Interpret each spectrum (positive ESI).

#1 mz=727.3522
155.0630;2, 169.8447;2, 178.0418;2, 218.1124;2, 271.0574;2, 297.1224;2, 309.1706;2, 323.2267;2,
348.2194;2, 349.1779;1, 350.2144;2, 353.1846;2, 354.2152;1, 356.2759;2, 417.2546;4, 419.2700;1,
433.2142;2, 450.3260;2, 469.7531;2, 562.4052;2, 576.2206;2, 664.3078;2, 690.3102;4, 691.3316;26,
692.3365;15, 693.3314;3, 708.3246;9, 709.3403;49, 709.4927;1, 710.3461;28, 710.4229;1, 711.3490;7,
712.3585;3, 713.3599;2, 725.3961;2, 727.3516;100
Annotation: Precursor loses H2O to 709.3403, 2 H2O to 691.3316. No formula scored well. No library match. Eluted at 10.0 min.

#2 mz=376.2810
91.0592;8, 95.0860;11 "C7H11+", 108.0426;13 "C4H7NNaO+", 110.0563;12 "C4H9NNaO+", 120.0768;7 "C6H11NNa+", 122.0605;7 "C7H8NO+", 134.0600;7 "C8H8NO+", 135.0304;35,
136.0373;100 "C5H7NNaO2+", 137.0445;10, 145.0640;8 "C10H9O+", 148.0378;26, 153.0394;27, 153.0670;8, 154.0485;42, 155.0490;12,
157.0819;7 "C6H14NaO3+", 159.1149;11, 166.0477;17 "C6H9NNaO3+", 174.0515;7, 187.1111;9 "C13H15O+", 191.1462;7, 194.9738;11, 218.1447;9,
251.0949;8, 297.2507;7, 317.2367;7, 319.1372;7, 328.2635;11, 330.2737;15 "C20H37NNaO+", 331.3011;8, 353.1984;8,
358.2705;94 "C21H37NNaO2+", 359.2761;31, 359.7246;8, 376.2806;91 "C21H39NNaO3+ precursor"
Annotation: Tentative composition C21H39NNaO3+. Eluted at 10.0 min.

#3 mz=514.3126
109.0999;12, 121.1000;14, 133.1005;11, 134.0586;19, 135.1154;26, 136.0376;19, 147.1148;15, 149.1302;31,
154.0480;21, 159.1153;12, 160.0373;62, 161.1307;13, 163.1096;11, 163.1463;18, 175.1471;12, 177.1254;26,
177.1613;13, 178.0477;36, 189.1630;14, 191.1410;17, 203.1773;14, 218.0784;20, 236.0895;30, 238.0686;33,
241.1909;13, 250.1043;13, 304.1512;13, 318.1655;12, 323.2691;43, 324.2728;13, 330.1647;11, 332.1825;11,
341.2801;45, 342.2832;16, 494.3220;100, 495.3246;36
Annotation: Fragments with one fitting formula: 133.1005 C10H13+, 121.1000 C9H13+. No formula scored well. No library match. Eluted at 10.0 min.

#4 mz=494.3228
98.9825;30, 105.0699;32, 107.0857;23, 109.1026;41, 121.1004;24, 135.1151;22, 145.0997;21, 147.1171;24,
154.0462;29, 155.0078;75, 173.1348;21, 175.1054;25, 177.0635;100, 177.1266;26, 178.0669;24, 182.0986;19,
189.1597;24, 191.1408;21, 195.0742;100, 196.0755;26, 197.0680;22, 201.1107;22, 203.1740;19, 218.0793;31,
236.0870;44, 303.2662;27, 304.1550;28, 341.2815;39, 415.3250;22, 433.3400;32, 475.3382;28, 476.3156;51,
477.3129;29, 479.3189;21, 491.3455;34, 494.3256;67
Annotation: Tentative composition C31H44NO4+. Another ion of the same compound would help confirm this. Some main peaks are unassigned, so the spectrum may be mixed. Eluted at 10.1 min.

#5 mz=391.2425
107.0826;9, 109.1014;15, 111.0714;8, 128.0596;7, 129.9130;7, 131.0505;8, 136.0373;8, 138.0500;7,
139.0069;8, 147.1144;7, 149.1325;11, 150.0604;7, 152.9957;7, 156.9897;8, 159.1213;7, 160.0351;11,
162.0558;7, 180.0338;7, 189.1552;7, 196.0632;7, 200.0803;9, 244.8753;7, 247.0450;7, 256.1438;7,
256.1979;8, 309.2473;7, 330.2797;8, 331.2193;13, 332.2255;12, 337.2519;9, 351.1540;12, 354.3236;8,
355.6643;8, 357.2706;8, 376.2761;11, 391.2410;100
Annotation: Tentative composition C21H36NaO5+. A better scan would help confirm this. Eluted at 10.1 min.

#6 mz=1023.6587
154.0478;2, 177.1243;1, 236.0885;1, 323.2694;6 "C19H35N2O2+", 324.2726;2, 330.1674;1, 341.2808;17 "C24H37O+", 342.2837;4,
344.1833;1, 492.3044;1, 494.3225;100 "C31H44NO4+", 495.3247;37, 496.3265;5, 510.3154;2, 512.3329;70 "C31H46NO5+", 513.3357;21,
514.3377;4
Annotation: Tentative composition C62H91N2O10+. Likely class: Steroids and steroid derivatives. Eluted at 10.1 min.

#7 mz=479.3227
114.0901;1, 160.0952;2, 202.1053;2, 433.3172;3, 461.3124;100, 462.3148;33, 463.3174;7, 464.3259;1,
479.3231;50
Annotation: Precursor loses H2O to 461.3124. Ranked ion formulas (unconfirmed): C25H43N4O5+ 0.20. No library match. Eluted at 10.1 min.

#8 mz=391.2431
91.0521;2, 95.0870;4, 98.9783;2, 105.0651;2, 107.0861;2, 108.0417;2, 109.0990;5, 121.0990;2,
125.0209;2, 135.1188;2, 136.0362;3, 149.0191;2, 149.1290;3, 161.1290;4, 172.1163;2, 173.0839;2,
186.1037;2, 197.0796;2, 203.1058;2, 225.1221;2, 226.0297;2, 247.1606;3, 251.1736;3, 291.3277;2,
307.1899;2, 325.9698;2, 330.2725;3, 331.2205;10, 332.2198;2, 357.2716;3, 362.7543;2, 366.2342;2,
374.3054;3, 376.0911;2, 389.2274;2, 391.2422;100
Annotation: Tentative composition C21H36NaO5+. A better scan would help confirm this. Eluted at 10.1 min.

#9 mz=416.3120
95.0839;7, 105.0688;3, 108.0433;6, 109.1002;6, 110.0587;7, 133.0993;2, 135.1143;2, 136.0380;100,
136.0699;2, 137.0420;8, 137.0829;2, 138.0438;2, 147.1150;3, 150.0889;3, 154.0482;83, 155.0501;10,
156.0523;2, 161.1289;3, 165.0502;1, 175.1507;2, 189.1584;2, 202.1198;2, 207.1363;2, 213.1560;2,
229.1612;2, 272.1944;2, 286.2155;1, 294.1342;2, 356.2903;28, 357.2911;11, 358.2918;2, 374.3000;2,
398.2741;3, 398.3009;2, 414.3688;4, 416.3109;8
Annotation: Precursor loses C2H4O2 to 356.2903. Fragments with one fitting formula: 109.1002 C8H13+. No formula scored well. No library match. Eluted at 10.2 min.

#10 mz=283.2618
91.0547;7 "C7H7+", 93.0691;39 "C7H9+", 94.0722;6, 95.0846;34 "C7H11+", 97.0634;27 "C6H9O+", 97.1000;16 "C7H13+", 105.0688;12 "C8H9+", 107.0842;100 "C8H11+",
108.0888;9, 109.0994;43, 111.0795;21 "C7H11O+", 111.1160;12 "C8H15+", 121.0997;66 "C9H13+", 122.1025;13, 123.1164;7 "C9H15+", 125.0937;24,
135.1154;78 "C10H15+", 136.1195;12, 137.1302;9, 139.1101;32 "C9H15O+", 140.1128;6, 149.1308;43 "C11H17+", 150.1339;6, 153.1251;16,
154.1281;6, 163.1465;42, 164.1488;10, 167.1407;15, 177.1615;23, 181.1574;9 "C12H21O+", 191.1767;13, 195.1736;7 "C13H23O+",
205.1926;9, 209.1876;6, 247.2391;20, 248.2434;6
Annotation: Ion C18H35O2+, likely [M+H]+ of C18H34O2; structure open. Likely class: Fatty Acyls. Eluted at 10.3 min.

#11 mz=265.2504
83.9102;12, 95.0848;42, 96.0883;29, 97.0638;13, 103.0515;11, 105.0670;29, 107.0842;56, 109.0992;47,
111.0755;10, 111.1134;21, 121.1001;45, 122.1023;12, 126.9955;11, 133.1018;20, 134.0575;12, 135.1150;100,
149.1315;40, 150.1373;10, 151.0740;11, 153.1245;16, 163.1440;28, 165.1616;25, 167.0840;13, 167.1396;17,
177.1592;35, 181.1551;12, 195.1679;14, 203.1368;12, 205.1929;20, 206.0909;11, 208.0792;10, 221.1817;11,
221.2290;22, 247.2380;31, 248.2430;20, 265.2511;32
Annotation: Tentative composition C18H33O+. A better scan would help confirm this. Some main peaks are unassigned, so the spectrum may be mixed. Eluted at 10.3 min.

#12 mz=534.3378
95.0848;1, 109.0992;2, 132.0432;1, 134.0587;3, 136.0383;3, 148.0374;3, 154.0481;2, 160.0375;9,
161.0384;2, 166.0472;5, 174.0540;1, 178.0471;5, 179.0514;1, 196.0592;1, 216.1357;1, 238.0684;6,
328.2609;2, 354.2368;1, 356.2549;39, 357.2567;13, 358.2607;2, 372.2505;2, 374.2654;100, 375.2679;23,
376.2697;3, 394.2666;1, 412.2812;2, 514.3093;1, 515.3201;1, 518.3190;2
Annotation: Ranked ion formulas (unconfirmed): C30H48NO7+ 0.11. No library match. Eluted at 10.3 min.

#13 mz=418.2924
107.0841;5 "C8H11+", 108.0433;16 "C6H6NO+", 109.1002;8 "C8H13+", 110.0591;6 "C6H8NO+", 111.1138;5, 121.0992;4, 134.0215;7, 135.1146;8,
136.0377;100 "C7H6NO2+", 137.0579;39, 138.0581;5, 152.0327;17 "C7H6NO3+", 153.0367;4, 154.0481;29 "C7H8NO3+", 177.0887;4, 180.0272;8 "C8H6NO4+",
190.0492;4, 204.0635;16 "C11H10NO3+", 207.0982;6, 218.0774;12, 222.0738;4, 223.0782;4, 232.0921;7, 236.0888;6,
246.1103;11 "C14H16NO3+", 247.2378;6, 250.1050;6 "C13H16NO4+", 260.1240;9, 264.1208;5 "C14H18NO4+", 274.1427;6 "C16H20NO3+", 278.1344;7, 288.1578;5 "C17H22NO3+",
363.2333;4, 400.2801;6 "C25H38NO3+", 401.2835;6, 418.2915;23 "C25H40NO4+ precursor"
Annotation: Probably FA 18:1 amide of 5-aminosalicylic acid, C25H39NO4, as [M+H]+. Eluted at 10.3 min.

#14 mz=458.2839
49.9139;5, 131.0801;6, 132.1048;5, 136.0378;5 "C7H6NO2+", 136.0606;6 "C4H10NO4+", 137.0449;7, 137.0928;11 "C7H14NaO+", 149.1332;4,
162.0887;15 "C8H13NNaO+", 163.0971;7, 164.1035;5 "C8H15NNaO+", 165.0897;96 "C10H13O2+", 166.0929;6, 179.0536;5, 202.0956;5, 219.1154;5 "C17H15+",
239.7882;5, 244.1490;5, 256.1871;5 "C12H27NNaO3+", 294.2253;5 "C14H32NO5+", 295.2388;5, 300.1913;7 "C17H27NNaO2+", 368.2895;12 "C23H39NNaO+", 375.2356;6,
378.3532;5, 398.3011;31, 399.3049;14, 400.3154;9, 416.3119;5, 428.2387;7 "C23H35NNaO5+", 429.2512;6, 440.2657;14,
441.2734;5, 442.2719;5, 455.3160;6, 458.2846;100 "C25H41NNaO5+ precursor"
Annotation: Ion C25H41NNaO5+, likely [M+Na]+ of C25H41NO5; structure open. Likely class: Benzene and substituted derivatives. Another ion of the same compound would help confirm this. Eluted at 10.3 min.

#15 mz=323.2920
91.0529;37 "C7H7+", 93.0685;43 "C7H9+", 95.0841;67 "C7H11+", 97.0643;12 "C6H9O+", 105.0687;39 "C8H9+", 107.0848;62 "C8H11+", 108.0886;9, 109.0999;80 "C8H13+",
110.1053;15, 111.0784;9, 113.0592;17 "C6H9O2+", 117.0702;12 "C9H9+", 119.0847;29 "C9H11+", 121.0993;100, 122.1050;14, 123.1158;29 "C9H15+",
133.1000;75 "C10H13+", 135.1154;70 "C10H15+", 137.1302;24, 139.1098;9, 147.1157;40 "C11H15+", 149.1308;54 "C11H17+", 151.1464;12 "C11H19+", 161.1293;28,
163.1474;20 "C12H19+", 175.1445;38, 189.1623;16, 191.1770;22, 205.1906;12, 219.2083;13 "C16H27+", 247.2375;15, 279.2620;26,
287.2703;23 "C21H35+", 305.2794;23, 306.2863;10, 323.2908;28 "C21H39O2+ precursor"
Annotation: Tentative composition C21H39O2+. Eluted at 10.5 min.

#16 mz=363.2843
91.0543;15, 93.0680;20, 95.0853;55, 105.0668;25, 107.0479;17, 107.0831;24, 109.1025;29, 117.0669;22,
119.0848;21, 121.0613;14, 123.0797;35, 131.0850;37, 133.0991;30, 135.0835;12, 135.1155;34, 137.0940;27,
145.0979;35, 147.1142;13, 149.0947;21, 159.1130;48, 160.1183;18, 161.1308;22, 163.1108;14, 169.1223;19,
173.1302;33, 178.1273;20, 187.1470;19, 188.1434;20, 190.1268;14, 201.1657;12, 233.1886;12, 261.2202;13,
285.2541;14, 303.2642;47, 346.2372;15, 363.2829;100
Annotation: Precursor loses C2H4O2 to 303.2642. Fragments with one fitting formula: 135.1155 C10H15+, 131.0850 C10H11+, 119.0848 C9H11+, 95.0853 C7H11+, 91.0543 C7H7+. Commonly read as 91.0543 (benzyl or tropylium), though other structures fit. No formula scored well. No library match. Eluted at 10.5 min.

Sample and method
Organisms in the study include: Homo sapiens, Rattus norvegicus
Mass spectrometer: maXis
Preparation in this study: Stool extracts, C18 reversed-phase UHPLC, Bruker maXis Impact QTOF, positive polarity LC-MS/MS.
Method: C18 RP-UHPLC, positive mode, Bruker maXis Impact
Material: stool
Dataset: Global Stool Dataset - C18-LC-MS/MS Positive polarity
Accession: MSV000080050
